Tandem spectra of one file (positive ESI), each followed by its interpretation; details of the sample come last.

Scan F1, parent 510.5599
272.295 | 401 (C17H38NO+) / 282.315 | 115 (C19H40N+) / 338.378 | 667 (C23H48N+) / 340.393 | 396 (C23H50N+) / 356.388 | 999 (C23H50NO+) / 454.498 | 73 (C30H64NO+) / 510.561 | 406 (precursor)
Likely formula C34H72NO ([M]+, ion C34H72NO+). Retention 71.5 min.
Structure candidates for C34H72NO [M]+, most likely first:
- CCCCCCCCCCCCCCCCC[N+](CCO)(CCCC)CCCCCCCCCCC (in silico): 0.14
- other: 0.86

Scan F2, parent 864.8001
537.682 | 82 / 551.640 | 81 / 563.626 | 168 / 565.631 | 999 (C39H81O+) / 577.624 | 709 / 591.628 | 799 / 593.654 | 59 / 605.685 | 135 / 847.988 | 121
The ion is C54H106NO6+. Class: Glycerolipids. This scan alone may not settle the call. Retention 71.7 min.

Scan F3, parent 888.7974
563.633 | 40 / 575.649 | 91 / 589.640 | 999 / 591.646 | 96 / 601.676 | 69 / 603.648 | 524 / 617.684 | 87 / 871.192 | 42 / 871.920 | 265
Ion formula probably C56H106NO6+. Retention 71.1 min.

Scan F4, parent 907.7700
93.070 | 74 (C7H9+) / 95.086 | 374 (C7H11+) / 97.101 | 213 (C7H13+) / 107.086 | 72 (C8H11+) / 109.101 | 243 (C8H13+) / 111.117 | 83 (C8H15+) / 121.101 | 226 (C9H13+) / 123.117 | 103 (C9H15+) / 135.116 | 158 (C10H15+) / 137.132 | 42 (C10H17+) / 149.132 | 86 (C11H17+) / 151.147 | 40 (C11H19+) / 165.164 | 32 (C12H21+) / 242.886 | 26 / 247.241 | 69 / 265.252 | 157 / 306.178 | 27 / 541.136 | 28 / 575.507 | 55 (C37H67O4+) / 577.519 | 142 / 599.511 | 32 / 601.521 | 63 / 603.534 | 617 / 605.553 | 61 (C39H73O4+) / 625.515 | 349 / 629.554 | 63 (C41H73O4+) / 651.524 | 43 / 678.713 | 39 / 692.731 | 53 / 702.798 | 38 / 720.758 | 38 / 739.610 | 89 / 748.780 | 51 / 795.678 | 378 (C50H92NaO5+) / 840.072 | 32 / 907.772 | 999 (precursor)
Ion formula probably C57H104NaO6+. Retention 71.6 min.

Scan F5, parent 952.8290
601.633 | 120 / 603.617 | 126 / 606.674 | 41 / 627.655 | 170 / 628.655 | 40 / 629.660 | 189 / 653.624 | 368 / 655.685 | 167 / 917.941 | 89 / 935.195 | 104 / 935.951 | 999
Ion formula probably C61H110NO6+. Retention 71.2 min.

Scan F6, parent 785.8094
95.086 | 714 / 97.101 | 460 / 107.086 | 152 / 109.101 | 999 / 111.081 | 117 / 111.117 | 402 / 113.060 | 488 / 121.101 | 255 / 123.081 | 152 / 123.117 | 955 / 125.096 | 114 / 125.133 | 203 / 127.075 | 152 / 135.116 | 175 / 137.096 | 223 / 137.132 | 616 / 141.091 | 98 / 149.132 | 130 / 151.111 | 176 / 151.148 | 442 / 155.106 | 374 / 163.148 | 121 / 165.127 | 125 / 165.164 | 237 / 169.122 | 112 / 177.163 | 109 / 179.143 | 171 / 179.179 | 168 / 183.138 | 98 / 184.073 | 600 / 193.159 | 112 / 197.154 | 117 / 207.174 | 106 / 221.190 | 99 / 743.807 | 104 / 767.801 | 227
Neutral losses: H2O to 767.801. Small ions: 165.164 C12H21+, 163.148 C12H19+, 151.148 C11H19+, 149.132 C11H17+, 137.132 C10H17+, 135.116 C10H15+, 125.133 C9H17+, 123.117 C9H15+, 121.101 C9H13+, 111.117 C8H15+, 109.101 C8H13+, 107.086 C8H11+, 97.101 C7H13+, 95.086 C7H11+. Retention 71.3 min.

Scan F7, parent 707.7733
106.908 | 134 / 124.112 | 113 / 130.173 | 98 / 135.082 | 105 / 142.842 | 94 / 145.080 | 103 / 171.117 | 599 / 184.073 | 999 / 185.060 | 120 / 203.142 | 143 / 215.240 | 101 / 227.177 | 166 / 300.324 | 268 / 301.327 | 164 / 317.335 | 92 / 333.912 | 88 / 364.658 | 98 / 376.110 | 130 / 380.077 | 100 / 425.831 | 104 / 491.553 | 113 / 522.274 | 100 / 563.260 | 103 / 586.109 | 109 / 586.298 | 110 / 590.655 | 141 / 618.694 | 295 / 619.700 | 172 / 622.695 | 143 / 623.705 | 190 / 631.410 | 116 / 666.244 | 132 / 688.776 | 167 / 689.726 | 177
Small ions: 171.117 C13H15+, 124.112 C8H14N+. Retention 71.2 min.

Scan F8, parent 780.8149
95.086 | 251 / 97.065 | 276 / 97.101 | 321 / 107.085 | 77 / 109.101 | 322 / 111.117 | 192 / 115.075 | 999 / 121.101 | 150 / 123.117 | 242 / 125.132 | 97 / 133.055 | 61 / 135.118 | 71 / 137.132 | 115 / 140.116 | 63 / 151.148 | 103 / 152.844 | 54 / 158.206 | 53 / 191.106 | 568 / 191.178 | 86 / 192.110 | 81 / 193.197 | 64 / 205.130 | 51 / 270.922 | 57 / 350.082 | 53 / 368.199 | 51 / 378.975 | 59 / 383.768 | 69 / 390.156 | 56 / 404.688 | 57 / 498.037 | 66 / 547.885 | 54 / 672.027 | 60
Small ions: 151.148 C11H19+, 137.132 C10H17+, 135.118 C10H15+, 125.132 C9H17+, 123.117 C9H15+, 121.101 C9H13+, 111.117 C8H15+, 109.101 C8H13+, 107.085 C8H11+, 97.101 C7H13+, 95.086 C7H11+. Retention 71.1 min.

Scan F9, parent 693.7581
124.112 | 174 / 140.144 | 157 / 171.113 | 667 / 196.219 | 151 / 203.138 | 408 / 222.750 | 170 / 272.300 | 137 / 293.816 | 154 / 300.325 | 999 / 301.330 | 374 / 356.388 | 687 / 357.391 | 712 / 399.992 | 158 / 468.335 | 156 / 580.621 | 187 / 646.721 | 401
Small ions: 140.144 C9H18N+, 124.112 C8H14N+. Retention 71.1 min.

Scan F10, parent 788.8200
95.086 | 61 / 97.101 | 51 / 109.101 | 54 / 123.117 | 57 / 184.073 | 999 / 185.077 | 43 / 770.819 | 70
Small ions: 123.117 C9H15+, 109.101 C8H13+, 97.101 C7H13+, 95.086 C7H11+. Retention 71.3 min.

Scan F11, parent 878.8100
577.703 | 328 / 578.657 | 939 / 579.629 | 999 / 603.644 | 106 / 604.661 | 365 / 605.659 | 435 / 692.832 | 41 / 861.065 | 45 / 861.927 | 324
Ion formula probably C55H106NO6+. What was isolated is the M+2 isotope of that ion. Retention 71.4 min.

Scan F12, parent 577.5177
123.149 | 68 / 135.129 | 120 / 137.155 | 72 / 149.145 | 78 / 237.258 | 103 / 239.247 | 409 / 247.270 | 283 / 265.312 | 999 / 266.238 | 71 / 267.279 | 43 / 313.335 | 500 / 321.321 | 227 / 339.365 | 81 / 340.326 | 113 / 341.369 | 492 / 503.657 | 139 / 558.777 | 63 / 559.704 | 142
The ion is C37H69O4+. This scan alone may not settle the call. Retention 71.7 min.

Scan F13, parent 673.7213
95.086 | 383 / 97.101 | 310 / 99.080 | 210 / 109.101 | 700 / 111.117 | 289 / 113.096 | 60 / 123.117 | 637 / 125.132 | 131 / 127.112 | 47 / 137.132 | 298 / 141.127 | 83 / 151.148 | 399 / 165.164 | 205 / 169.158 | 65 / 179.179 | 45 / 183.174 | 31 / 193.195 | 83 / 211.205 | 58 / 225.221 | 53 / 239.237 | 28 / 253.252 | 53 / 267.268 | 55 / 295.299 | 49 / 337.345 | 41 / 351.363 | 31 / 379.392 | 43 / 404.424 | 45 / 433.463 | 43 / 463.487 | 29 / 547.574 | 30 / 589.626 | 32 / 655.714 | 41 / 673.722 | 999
Tentative formulas, best first: C47H93O+ (100% of fragment height). The first would be C47H92O as [M+H]+. Under C47H93O+: fragments: 655.714 C47H91+, 589.626 C41H81O+, 463.487 C32H63O+, 379.392 C26H51O+, 351.363 C24H47O+, 337.345 C23H45O+, 295.299 C20H39O+, 267.268 C18H35O+, 253.252 C17H33O+, 239.237 C16H31O+, 225.221 C15H29O+, 211.205 C14H27O+, 193.195 C14H25+, 183.174 C12H23O+, 179.179 C13H23+, 169.158 C11H21O+, 165.164 C12H21+, 151.148 C11H19+, 141.127 C9H17O+, 137.132 C10H17+, 127.112 C8H15O+, 125.132 C9H17+, 123.117 C9H15+, 113.096 C7H13O+, 111.117 C8H15+, 109.101 C8H13+, 99.080 C6H11O+, 97.101 C7H13+, 95.086 C7H11+. Retention 71.6 min.

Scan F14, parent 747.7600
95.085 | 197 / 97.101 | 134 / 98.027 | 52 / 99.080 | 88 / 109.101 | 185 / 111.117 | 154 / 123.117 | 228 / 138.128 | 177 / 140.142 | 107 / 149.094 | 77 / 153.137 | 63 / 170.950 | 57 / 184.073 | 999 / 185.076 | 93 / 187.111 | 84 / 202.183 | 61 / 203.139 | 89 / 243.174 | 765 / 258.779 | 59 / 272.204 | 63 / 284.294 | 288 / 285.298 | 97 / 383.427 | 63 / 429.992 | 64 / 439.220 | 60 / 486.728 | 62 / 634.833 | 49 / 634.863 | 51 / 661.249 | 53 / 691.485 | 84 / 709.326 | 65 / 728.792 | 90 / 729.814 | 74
Small ions: 140.142 C9H18N+, 138.128 C9H16N+, 123.117 C9H15+, 111.117 C8H15+, 109.101 C8H13+, 97.101 C7H13+, 95.085 C7H11+. Retention 71.2 min.

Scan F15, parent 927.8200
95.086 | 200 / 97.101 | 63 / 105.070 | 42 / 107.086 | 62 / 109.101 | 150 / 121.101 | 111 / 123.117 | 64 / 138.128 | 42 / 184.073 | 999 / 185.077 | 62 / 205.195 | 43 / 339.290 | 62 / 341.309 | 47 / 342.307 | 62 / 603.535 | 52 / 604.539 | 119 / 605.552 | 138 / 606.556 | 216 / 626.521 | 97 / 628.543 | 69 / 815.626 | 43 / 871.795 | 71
Small ions: 123.117 C9H15+, 121.101 C9H13+, 109.101 C8H13+, 107.086 C8H11+, 97.101 C7H13+, 95.086 C7H11+. Retention 71.6 min.

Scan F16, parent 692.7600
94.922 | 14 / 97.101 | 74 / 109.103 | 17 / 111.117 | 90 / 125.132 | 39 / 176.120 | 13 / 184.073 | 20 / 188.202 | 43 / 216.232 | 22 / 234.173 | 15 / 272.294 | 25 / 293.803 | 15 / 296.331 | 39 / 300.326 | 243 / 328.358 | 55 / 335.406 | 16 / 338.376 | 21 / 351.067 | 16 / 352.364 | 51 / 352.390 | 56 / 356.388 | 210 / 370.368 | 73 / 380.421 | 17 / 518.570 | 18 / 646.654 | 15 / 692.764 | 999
Likely inorganic or metal-containing ion. This scan alone may not settle the call. Retention 71.3 min.

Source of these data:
Sample origin: Homo sapiens
Acquired on: LTQ Orbitrap Velos
Study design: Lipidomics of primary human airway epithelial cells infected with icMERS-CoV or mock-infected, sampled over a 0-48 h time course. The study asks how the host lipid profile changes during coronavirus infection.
Sample metadata: method: lipidomics LC-MS/MS positive mode, HSS T3 column, LTQ Orbitrap Velos; time: 0 h; treatment: mock infection; material: primary human airway epithelial cells
Data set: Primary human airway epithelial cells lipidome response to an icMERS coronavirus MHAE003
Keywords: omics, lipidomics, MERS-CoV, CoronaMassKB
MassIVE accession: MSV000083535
